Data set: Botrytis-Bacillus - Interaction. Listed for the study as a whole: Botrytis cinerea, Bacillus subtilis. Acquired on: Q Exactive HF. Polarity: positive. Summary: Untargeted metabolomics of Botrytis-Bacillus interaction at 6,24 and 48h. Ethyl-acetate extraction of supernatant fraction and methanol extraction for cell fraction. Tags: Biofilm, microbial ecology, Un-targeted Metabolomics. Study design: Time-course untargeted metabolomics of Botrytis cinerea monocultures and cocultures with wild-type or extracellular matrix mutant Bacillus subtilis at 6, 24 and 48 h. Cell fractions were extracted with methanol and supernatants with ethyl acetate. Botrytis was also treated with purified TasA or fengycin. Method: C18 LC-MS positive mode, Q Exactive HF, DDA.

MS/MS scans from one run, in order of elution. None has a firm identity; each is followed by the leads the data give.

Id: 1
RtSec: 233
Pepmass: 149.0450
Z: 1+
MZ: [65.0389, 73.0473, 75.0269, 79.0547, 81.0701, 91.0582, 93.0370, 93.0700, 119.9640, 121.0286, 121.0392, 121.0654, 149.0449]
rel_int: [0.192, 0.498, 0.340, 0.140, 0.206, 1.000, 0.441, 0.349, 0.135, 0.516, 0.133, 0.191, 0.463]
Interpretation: Best ion formula, uncertain: C5H9O5+. A better scan would help confirm this. Much of the strong signal is not assigned to this ion.

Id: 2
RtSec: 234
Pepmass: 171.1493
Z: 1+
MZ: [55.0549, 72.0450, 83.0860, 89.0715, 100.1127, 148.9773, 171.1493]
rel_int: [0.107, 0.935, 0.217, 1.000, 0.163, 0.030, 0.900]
assignment: ["C4H7+", "C3H6NO+ loss of C6H13N", "C6H11+ loss of C3H8N2O", "C3H9N2O+ loss of C6H10", "C6H14N+ loss of C3H5NO", null, "precursor"]
Interpretation: C9H19N2O+; most likely C9H18N2O as [M+H]+. No structure assigned.
Candidates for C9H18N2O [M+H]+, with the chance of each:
- 28% 3-Cyclohexyl-1,1-dimethylurea, CN(C)C(=O)NC1CCCCC1
- 72% none of these

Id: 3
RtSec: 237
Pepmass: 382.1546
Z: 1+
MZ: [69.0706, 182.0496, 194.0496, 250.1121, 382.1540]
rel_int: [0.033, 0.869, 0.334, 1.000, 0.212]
assignment: [null, "C6H8N5S+", null, "C11H16N5S+ (piece *n1cnc2c(NCC=C(C)C)nc(SC)nc21)", "precursor"]
Interpretation: Likely CSc1nc(NCC=C(C)C)c2ncn(C3OC(CO)C(O)C3O)c2n1 (C16H23N5O4S, [M+H]+).
Candidates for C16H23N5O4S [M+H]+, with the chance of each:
- 78% CSc1nc(NCC=C(C)C)c2ncn(C3OC(CO)C(O)C3O)c2n1
- 22% none of these

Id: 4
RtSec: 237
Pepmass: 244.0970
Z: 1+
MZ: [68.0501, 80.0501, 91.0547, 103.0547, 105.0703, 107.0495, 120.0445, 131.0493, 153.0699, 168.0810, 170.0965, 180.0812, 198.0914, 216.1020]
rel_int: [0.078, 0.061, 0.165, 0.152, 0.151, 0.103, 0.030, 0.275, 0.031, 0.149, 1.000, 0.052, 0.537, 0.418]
assignment: ["C4H6N+", "C5H6N+", "C7H7+ benzyl/tropylium", "C8H7+", "C8H9+", "C7H7O+", null, "C9H7O+", null, "C12H10N+ loss of C2H4O3", "C12H12N+ loss of C2H2O3", "C13H10N+ loss of CH2O2 + H2O", "C13H12NO+ loss of CH2O2", "C13H14NO2+ loss of CO"]
Interpretation: Likely 2-(2-formylpyrrol-1-yl)-3-phenylpropanoic acid, O=Cc1cccn1C(Cc1ccccc1)C(=O)O (C14H13NO3, [M+H]+).
Candidates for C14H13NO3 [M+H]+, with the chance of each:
- 71% 2-(2-formylpyrrol-1-yl)-3-phenylpropanoic acid, O=Cc1cccn1C(Cc1ccccc1)C(=O)O
- 4% O=C(O)C1=CCC2C(Cc3ccccc3)C(=O)N12
- 25% none of these

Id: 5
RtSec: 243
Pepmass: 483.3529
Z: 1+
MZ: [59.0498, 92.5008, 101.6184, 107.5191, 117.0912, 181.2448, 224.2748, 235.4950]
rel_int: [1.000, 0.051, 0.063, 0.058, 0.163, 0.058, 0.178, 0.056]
assignment: ["C3H7O+", null, null, null, "C6H13O2+", null, null, null]
Interpretation: [M+H]+ of C24H50O9; probably PPG (8), CC(O)COC(C)COC(C)COC(C)COC(C)COC(C)COC(C)COC(C)CO or a near isomer. Likely class: Organooxygen compounds.
Candidates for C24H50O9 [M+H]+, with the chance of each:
- 44% PPG (8), CC(O)COC(C)COC(C)COC(C)COC(C)COC(C)COC(C)COC(C)CO
- 9% CC(O)COCC(C)OC(C)(C)OC(C)COCC(C)OC(C)(C)OC(C)COCC(C)O
- 5% CC(O)COC(C)COC(C)COC(C)COCC(C)OCC(C)OCC(C)OCC(C)O
- 42% none of these

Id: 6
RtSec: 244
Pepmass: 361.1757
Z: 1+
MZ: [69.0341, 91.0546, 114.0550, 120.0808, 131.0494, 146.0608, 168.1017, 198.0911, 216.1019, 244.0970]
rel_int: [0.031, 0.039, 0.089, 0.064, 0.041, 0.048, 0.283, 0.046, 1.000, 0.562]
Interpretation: Tentative formulas, best first: C19H25N2O5+ (96% of fragment height). Top candidate: [M+H]+ of C19H24N2O5. Assuming C19H25N2O5+: assigned ions: 244.0970 C14H14NO3+, 216.1019 C13H14NO2+, 198.0911 C13H12NO+, 168.1017 C9H14NO2+, 146.0608 C9H8NO+, 131.0494 C9H7O+, 120.0808 C8H10N+, 114.0550 C5H8NO2+.

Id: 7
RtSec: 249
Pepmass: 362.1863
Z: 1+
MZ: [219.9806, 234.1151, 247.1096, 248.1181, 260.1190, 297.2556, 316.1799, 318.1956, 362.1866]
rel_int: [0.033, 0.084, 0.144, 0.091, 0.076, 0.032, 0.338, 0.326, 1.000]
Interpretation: C22H24N3O2+; most likely C22H23N3O2 as [M+H]+. No structure assigned.

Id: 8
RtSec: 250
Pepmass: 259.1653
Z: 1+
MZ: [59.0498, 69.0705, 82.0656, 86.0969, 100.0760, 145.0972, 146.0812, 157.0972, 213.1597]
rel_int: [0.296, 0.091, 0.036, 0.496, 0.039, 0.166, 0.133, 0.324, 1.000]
assignment: ["C3H7O+", "C5H9+", null, "C5H12N+", null, "C6H13N2O2+", "C6H12NO3+", "C7H13N2O2+", "C11H21N2O2+ loss of CH2O2"]
Interpretation: Tentatively CC(C)CC(=NO)C(=O)NC(CC(C)C)C(=O)O or a related isomer (C12H22N2O4, [M+H]+).
Candidates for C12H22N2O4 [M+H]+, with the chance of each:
- 59% CC(C)CC(=NO)C(=O)NC(CC(C)C)C(=O)O
- 4% CCC(C)C(NC(=O)C(CC(C)C)=NO)C(=O)O (in silico)
- 37% none of these

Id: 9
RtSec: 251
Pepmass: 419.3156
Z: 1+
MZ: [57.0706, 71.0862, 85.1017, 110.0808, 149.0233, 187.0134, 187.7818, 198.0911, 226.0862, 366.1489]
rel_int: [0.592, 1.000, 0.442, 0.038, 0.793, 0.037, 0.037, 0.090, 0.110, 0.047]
assignment: ["C4H9+", "C5H11+", "C6H13+", null, "C8H5O3+", null, null, null, null, null]
Interpretation: C26H43O4+; most likely C26H42O4 as [M+H]+. No structure assigned. Likely class: Benzene and substituted derivatives.
Candidates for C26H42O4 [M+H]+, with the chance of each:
- 30% Diisononyl phthalate, CC(C)CCCCCCOC(=O)c1ccccc1C(=O)OCCCCCCC(C)C
- 5% Bis(3,5,5-trimethylhexyl) phthalate, CC(CCOC(=O)c1ccccc1C(=O)OCCC(C)CC(C)(C)C)CC(C)(C)C
- 3% bis(2,4-dimethylheptyl) benzene-1,2-dicarboxylate, CCCC(C)CC(C)COC(=O)c1ccccc1C(=O)OCC(C)CC(C)CCC
- 62% none of these

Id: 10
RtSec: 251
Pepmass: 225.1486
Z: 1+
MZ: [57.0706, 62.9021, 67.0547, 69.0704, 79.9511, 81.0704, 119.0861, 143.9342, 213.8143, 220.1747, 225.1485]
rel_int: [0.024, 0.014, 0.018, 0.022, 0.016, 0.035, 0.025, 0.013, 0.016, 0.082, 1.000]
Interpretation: Best ion formula, uncertain: C13H21O3+.

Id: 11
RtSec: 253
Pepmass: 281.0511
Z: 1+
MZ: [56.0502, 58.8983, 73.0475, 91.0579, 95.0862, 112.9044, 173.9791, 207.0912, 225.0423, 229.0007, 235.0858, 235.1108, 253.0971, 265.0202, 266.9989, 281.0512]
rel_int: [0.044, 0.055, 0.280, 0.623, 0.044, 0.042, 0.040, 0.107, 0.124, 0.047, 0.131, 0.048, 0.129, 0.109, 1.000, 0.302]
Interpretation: Reads as siloxane background ion.

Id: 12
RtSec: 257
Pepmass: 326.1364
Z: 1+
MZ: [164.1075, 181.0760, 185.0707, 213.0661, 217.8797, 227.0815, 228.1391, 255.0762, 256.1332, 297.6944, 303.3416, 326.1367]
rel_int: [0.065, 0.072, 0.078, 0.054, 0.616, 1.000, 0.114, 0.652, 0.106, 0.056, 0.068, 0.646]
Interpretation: Composition C17H21NNaO4+; not identified further. Another ion of the same compound would help confirm this.

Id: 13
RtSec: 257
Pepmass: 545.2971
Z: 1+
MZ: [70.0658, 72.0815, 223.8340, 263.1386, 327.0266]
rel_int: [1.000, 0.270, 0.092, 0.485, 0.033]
assignment: ["C4H8N+", "C4H10N+", null, null, null]
Interpretation: C28H41N4O7+; most likely C28H40N4O7 as [M+H]+. No structure assigned.

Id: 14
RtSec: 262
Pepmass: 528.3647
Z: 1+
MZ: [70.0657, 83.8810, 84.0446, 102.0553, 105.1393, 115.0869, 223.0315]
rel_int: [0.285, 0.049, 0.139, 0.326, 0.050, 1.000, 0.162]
assignment: ["C4H8N+", null, "C4H6NO+", "C4H8NO2+", null, "C5H11N2O+", null]
Interpretation: Best ion formula, uncertain: C27H50N3O7+.

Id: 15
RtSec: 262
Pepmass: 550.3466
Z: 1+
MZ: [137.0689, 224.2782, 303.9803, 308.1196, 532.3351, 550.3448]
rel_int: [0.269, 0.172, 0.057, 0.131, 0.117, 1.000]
assignment: ["C5H10N2NaO+", null, null, null, "C27H47N3NaO6+ loss of H2O", "precursor"]
Interpretation: C27H49N3NaO7+; most likely C27H49N3O7 as [M+Na]+. No structure assigned. Another ion of the same compound would help confirm this.

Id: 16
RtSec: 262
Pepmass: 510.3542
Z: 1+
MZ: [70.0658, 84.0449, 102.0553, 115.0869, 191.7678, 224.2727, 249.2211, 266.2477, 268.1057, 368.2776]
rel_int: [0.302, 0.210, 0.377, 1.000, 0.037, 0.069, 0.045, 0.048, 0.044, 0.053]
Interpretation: By mass alone: 115.0869 C5H11N2O+, 102.0553 C4H8NO2+, 84.0449 C4H6NO+, 70.0658 C4H8N+. Tentative formulas, best first: C27H48N3O6+ (88% of fragment height).

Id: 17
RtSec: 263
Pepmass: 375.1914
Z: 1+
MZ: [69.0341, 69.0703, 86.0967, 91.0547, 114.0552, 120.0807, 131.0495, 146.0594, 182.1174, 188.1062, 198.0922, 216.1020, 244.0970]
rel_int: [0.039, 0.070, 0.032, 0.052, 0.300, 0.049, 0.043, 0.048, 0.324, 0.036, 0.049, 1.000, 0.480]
assignment: [null, "C5H9+", null, "C7H7+", "C5H8NO2+", "C8H10N+", "C9H7O+", "C9H8NO+", "C10H16NO2+", null, "C13H12NO+", "C13H14NO2+", "C14H14NO3+"]
Interpretation: C20H27N2O5+; most likely C20H26N2O5 as [M+H]+. No structure assigned. Likely class: Carboxylic acids and derivatives.

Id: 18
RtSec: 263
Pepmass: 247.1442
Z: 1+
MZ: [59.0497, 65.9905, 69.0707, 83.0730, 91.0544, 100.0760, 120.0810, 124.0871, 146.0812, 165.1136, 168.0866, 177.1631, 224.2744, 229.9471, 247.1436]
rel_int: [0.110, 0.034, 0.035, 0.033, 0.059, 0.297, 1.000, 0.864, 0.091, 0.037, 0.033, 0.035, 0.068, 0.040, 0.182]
assignment: ["C3H7O+", null, null, null, "C7H7+", "C5H10NO+", "C8H10N+", null, null, null, null, null, null, null, "precursor"]
Interpretation: Best ion formula, uncertain: C14H19N2O2+.

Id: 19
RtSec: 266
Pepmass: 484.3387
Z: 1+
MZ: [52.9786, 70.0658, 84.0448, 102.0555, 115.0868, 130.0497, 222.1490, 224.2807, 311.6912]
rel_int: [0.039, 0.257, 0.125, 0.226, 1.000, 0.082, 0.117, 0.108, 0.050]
assignment: [null, "C4H8N+", "C4H6NO+", "C4H8NO2+", "C5H11N2O+", "C5H8NO3+", "C13H20NO2+", null, null]
Interpretation: C25H46N3O6+; most likely C25H45N3O6 as [M+H]+. No structure assigned.
Candidates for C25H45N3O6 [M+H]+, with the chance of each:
- 11% CCCCCC=CCCCCCCCC(=O)NC(CCC(=O)O)C(=O)NC(CCCN)C(=O)O (in silico)
- 5% CCCCCC=CCCCCCCCC(=O)NC(CCCN)C(=O)NC(CCC(=O)O)C(=O)O (in silico)
- 84% none of these

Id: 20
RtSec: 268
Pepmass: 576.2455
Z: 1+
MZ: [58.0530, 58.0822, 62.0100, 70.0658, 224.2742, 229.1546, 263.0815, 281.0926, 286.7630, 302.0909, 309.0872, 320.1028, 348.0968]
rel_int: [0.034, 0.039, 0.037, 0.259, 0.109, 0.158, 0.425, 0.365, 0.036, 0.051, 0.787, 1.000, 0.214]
assignment: [null, null, null, "C4H8N+", null, "C11H21N2O3+", "C16H11N2O2+", "C16H13N2O3+", null, null, "C17H13N2O4+", "C18H14N3O3+", "C16H16N2O7+•"]
Interpretation: C30H34N5O7+; most likely C30H33N5O7 as [M+H]+. No structure assigned. Likely class: Carboxylic acids and derivatives.

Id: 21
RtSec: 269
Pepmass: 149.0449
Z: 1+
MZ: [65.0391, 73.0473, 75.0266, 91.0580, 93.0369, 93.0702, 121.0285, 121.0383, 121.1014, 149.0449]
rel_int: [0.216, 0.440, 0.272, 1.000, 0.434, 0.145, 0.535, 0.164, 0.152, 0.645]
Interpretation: No annotation.

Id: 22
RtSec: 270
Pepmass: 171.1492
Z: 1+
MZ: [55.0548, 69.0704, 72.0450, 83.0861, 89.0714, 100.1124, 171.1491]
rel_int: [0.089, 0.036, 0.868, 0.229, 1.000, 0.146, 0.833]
assignment: ["C4H7+", null, "C3H6NO+ loss of C6H13N", "C6H11+ loss of C3H8N2O", "C3H9N2O+ loss of C6H10", "C6H14N+ loss of C3H5NO", "precursor"]
Interpretation: C9H19N2O+; most likely C9H18N2O as [M+H]+. No structure assigned.
Candidates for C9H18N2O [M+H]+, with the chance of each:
- 28% 3-Cyclohexyl-1,1-dimethylurea, CN(C)C(=O)NC1CCCCC1
- 72% none of these
